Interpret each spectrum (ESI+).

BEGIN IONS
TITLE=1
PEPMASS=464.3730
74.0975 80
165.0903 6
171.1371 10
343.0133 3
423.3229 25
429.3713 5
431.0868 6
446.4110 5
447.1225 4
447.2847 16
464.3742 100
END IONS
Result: Ion formula probably C28H50NO4+. A better scan would help confirm this. Confidence 0.76. Elutes at 229 s.
Annotated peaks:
  74.0975: C4H12N+
  165.0903: C10H13O2+
  171.1371: C10H19O2+
  464.3742: C28H50NO4+ (precursor)

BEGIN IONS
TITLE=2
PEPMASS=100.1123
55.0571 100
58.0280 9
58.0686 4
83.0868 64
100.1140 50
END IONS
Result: Composition C6H14N+; not identified further. Elutes at 230 s.

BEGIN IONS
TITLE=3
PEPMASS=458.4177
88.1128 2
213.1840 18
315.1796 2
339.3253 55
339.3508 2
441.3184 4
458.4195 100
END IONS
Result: Formula candidates: C27H56NO4+, score 0.44. Elutes at 231 s.

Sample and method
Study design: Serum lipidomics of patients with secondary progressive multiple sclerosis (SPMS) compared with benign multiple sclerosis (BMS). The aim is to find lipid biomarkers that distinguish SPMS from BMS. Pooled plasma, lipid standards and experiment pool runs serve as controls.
Preparation in this study: Serum lipid extraction.
Sample: run type: pooled QC; method: LC-QTOF positive mode
Dataset: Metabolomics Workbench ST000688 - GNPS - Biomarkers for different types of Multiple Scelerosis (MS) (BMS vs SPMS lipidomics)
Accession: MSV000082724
